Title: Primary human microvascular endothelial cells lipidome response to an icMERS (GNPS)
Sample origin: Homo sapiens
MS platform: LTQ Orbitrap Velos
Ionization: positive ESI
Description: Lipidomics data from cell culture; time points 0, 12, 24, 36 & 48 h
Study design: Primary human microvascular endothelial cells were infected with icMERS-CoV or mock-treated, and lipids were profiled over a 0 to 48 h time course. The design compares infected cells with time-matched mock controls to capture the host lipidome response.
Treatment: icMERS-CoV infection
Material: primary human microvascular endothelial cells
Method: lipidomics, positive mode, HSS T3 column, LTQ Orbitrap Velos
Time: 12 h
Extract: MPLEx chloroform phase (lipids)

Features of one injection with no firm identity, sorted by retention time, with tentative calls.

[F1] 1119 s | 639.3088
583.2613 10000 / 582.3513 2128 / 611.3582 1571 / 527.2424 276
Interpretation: Ranked ion formulas (unconfirmed): C34H48NaO10+ 0.13.

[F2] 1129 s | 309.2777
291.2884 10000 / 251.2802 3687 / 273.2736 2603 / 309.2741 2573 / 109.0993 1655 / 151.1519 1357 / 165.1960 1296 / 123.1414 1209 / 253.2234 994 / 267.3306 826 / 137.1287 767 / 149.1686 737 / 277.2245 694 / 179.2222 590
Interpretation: Ion formula probably C20H37O2+. Much of the strong signal is not assigned to this ion.

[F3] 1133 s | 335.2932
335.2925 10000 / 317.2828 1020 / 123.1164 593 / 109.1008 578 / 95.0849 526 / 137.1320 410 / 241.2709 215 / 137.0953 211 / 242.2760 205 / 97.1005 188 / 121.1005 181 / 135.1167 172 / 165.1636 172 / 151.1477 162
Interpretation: Tentatively the lipid FA 22:3 (C22H38O2, [M+H]+). Estimated probability 0.51.
Peak assignments: 95.0849 C7H11+; 97.1005 C7H13+; 109.1008 C8H13+; 121.1005 C9H13+; 123.1164 C9H15+; 135.1167 C10H15+; 137.0953 C9H13O+ (C13H26O lost); 137.1320 C10H17+ (C12H22O2 lost); 151.1477 C11H19+ (C11H20O2 lost); 165.1636 C12H21+ (C10H18O2 lost); 317.2828 C22H37O+ (H2O lost); 335.2925 C22H39O2+ (precursor)

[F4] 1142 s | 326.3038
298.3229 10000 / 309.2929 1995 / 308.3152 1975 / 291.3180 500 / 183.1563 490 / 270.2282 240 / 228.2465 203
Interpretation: Ion formula C20H40NO2+; adduct and structure open. A better scan would help confirm this. Much of the strong signal is not assigned to this ion.

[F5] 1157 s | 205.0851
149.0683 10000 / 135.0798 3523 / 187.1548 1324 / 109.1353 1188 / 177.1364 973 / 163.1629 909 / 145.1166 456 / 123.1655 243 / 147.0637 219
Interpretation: Ion formula probably C12H13O3+. A better scan would help confirm this. Much of the strong signal is not assigned to this ion.

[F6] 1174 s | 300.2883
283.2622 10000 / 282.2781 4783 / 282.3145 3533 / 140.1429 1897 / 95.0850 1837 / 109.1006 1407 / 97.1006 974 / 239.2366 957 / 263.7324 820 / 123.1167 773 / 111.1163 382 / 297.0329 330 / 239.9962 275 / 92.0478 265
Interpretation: Neutral losses: NH3 to 283.2622, H2O to 282.2781. By mass alone: 140.1429 C9H18N+, 97.1006 C7H13+, 95.0850 C7H11+.

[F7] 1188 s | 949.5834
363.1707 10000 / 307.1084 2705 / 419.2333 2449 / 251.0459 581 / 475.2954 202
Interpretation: Ion formula probably C56H87O8P2+. Estimated probability 0.68.
Possible structures for C28H43O4P [2M+H]+ (probability): bis(2,4-ditert-butylphenyl) hydrogen phosphate, CC(C)(C)c1ccc(OP(=O)(O)Oc2ccc(C(C)(C)C)cc2C(C)(C)C)c(C(C)(C)C)c1, p=30%; not listed, p=70%
Peak assignments: 251.0459 C12H12O4P+; 307.1084 C16H20O4P+; 363.1707 C20H28O4P+

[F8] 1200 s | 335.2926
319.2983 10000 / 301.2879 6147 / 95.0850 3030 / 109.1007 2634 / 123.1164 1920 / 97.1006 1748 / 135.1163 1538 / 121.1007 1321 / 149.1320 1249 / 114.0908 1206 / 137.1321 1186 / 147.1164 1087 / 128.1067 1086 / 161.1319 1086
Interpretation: C22H39O2+; most likely C22H38O2 as [M+H]+. No structure assigned.

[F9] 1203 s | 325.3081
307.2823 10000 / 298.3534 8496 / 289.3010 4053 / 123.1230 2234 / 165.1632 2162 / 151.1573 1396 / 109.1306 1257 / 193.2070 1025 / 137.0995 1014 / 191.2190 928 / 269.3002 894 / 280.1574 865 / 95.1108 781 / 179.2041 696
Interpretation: Ion formula C21H41O2+; adduct and structure open. A better scan would help confirm this. Much of the strong signal is not assigned to this ion.

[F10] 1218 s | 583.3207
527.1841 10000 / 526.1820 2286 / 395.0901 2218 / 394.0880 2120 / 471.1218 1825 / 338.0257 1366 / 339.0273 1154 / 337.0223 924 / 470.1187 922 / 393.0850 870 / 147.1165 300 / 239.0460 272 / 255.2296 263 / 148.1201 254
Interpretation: Ion formula C32H48NaO8+; adduct and structure open. A better scan would help confirm this. Much of the strong signal is not assigned to this ion.

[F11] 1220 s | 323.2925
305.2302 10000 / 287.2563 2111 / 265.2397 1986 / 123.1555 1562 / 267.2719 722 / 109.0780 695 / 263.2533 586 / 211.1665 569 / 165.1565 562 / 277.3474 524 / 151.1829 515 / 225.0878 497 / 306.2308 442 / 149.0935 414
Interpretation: Ion formula probably C21H39O2+. A better scan would help confirm this. Much of the strong signal is not assigned to this ion.

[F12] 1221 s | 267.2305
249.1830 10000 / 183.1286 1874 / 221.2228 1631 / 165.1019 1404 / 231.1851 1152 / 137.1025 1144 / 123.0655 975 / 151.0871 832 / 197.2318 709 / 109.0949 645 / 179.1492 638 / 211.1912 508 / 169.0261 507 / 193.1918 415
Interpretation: Ion formula C17H31O2+; adduct and structure open. A better scan would help confirm this. Much of the strong signal is not assigned to this ion.

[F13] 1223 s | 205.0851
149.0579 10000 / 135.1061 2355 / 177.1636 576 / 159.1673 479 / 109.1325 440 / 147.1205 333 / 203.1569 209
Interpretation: Ion formula probably C12H13O3+. A better scan would help confirm this. Much of the strong signal is not assigned to this ion.

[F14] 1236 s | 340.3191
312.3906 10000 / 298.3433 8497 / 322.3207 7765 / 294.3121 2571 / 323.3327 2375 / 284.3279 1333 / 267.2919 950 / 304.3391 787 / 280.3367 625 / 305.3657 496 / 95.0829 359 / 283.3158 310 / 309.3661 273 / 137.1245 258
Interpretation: Ion formula probably C21H42NO2+.

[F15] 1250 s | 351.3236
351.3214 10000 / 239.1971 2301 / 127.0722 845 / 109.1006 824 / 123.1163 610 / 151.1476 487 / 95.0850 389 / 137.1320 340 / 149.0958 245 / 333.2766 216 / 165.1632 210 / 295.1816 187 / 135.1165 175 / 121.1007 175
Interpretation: By mass alone: 165.1632 C12H21+, 151.1476 C11H19+, 149.0958 C10H13O+, 137.1320 C10H17+, 135.1165 C10H15+, 123.1163 C9H15+, 121.1007 C9H13+, 109.1006 C8H13+, 95.0850 C7H11+.

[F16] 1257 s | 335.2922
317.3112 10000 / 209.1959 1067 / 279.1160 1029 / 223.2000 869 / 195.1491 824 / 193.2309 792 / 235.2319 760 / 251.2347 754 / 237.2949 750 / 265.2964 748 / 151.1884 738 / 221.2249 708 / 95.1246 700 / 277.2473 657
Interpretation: Ion formula C22H39O2+; adduct and structure open. A better scan would help confirm this. Much of the strong signal is not assigned to this ion.

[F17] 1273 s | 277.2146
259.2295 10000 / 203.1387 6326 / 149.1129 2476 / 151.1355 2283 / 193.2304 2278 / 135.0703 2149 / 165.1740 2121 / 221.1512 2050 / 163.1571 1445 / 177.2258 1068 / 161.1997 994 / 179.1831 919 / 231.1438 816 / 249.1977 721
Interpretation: Ion formula C18H29O2+; adduct and structure open. A better scan would help confirm this. Much of the strong signal is not assigned to this ion.

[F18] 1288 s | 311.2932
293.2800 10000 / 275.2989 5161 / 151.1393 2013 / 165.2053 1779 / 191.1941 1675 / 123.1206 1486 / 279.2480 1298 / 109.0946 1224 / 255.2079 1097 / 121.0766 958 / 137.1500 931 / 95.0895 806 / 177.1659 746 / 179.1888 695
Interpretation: C20H39O2+; most likely C20H38O2 as [M+H]+. No structure assigned. Much of the strong signal is not assigned to this ion.

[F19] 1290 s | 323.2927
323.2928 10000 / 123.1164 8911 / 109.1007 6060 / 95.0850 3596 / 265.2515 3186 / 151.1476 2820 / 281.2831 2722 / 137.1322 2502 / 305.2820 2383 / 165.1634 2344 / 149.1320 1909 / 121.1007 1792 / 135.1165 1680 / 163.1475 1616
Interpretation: Ion formula C21H39O2+; adduct and structure open. A better scan would help confirm this. Estimated probability 0.95.
Peak assignments: 95.0850 C7H11+; 109.1007 C8H13+; 121.1007 C9H13+; 123.1164 C9H15+; 135.1165 C10H15+ (C11H24O2 lost); 137.1322 C10H17+ (C11H22O2 lost); 149.1320 C11H17+ (C10H22O2 lost); 151.1476 C11H19+ (C10H20O2 lost); 163.1475 C12H19+ (C9H20O2 lost); 165.1634 C12H21+ (C9H18O2 lost); 265.2515 C18H33O+ (C3H6O lost); 281.2831 C19H37O+ (C2H2O lost); 305.2820 C21H37O+ (H2O lost); 323.2928 C21H39O2+ (precursor)

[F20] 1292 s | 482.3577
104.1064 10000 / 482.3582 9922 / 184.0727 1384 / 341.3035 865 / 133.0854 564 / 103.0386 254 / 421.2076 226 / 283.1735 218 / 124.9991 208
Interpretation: Tentatively the lipid LPC O-16:0 (C24H52NO6P, [M+H]+). Estimated probability 0.66.
Peak assignments: 104.1064 C5H14NO+; 184.0727 C5H15NO4P+; 341.3035 C21H41O3+ (C3H12NO3P lost); 482.3582 C24H53NO6P+ (precursor)

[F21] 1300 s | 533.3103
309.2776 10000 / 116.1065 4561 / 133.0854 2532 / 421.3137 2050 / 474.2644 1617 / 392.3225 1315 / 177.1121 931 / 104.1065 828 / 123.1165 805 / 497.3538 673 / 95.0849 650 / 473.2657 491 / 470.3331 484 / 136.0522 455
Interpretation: By mass alone: 123.1165 C9H15+, 104.1065 C5H14NO+, 95.0849 C7H11+.

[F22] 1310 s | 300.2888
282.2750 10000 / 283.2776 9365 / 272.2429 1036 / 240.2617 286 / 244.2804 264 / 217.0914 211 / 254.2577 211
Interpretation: Ion formula C18H38NO2+; adduct and structure open.

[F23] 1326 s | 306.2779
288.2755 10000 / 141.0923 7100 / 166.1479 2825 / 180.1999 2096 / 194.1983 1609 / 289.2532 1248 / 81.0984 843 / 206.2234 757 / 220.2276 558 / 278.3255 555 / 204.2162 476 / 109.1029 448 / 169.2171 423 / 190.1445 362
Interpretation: Ion formula C20H36NO+; adduct and structure open. A better scan would help confirm this. Much of the strong signal is not assigned to this ion.

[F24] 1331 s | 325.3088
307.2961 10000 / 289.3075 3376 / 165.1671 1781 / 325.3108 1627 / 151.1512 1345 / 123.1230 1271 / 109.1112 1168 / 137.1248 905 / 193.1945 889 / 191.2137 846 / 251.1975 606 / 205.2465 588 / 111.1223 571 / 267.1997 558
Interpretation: Ion formula C21H41O2+; adduct and structure open. A better scan would help confirm this.

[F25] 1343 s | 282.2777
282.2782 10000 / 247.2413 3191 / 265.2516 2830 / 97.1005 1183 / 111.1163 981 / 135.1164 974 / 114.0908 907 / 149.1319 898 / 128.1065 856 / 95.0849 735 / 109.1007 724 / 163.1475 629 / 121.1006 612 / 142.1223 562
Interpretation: Tentatively the lipid FA 18:1 amide (C18H35NO, [M+H]+). Estimated probability 0.61.
Peak assignments: 95.0849 C7H11+ (C11H25NO lost); 97.1005 C7H13+ (C11H23NO lost); 109.1007 C8H13+ (C10H23NO lost); 111.1163 C8H15+ (C10H21NO lost); 114.0908 C6H12NO+ (C12H24 lost); 121.1006 C9H13+ (C9H23NO lost); 128.1065 C7H14NO+ (C11H22 lost); 135.1164 C10H15+ (C8H21NO lost); 142.1223 C8H16NO+ (C10H20 lost); 149.1319 C11H17+ (C7H19NO lost); 247.2413 C18H31+ (H2O + NH3 lost); 265.2516 C18H33O+ (NH3 lost); 282.2782 C18H36NO+ (precursor)

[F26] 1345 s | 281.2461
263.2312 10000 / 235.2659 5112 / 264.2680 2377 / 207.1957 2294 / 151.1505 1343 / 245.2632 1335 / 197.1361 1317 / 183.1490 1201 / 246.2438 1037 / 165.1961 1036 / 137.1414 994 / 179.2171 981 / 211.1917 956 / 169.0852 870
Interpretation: Ion formula probably C18H33O2+. Much of the strong signal is not assigned to this ion.

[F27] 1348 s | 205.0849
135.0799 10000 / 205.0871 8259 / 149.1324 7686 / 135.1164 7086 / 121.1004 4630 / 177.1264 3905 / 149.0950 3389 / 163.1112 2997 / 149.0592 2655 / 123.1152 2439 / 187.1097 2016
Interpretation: Ion formula probably C12H13O3+.

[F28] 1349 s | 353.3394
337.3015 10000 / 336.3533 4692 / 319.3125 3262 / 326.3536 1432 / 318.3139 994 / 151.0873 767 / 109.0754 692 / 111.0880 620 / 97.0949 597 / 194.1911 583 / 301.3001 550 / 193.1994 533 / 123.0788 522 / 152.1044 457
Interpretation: Ion formula probably C23H45O2+. A better scan would help confirm this. Much of the strong signal is not assigned to this ion.

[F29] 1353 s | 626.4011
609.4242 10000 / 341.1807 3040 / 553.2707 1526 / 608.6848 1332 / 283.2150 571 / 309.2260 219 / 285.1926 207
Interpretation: Ion formula C37H56NO7+; adduct and structure open. A better scan would help confirm this. Much of the strong signal is not assigned to this ion.
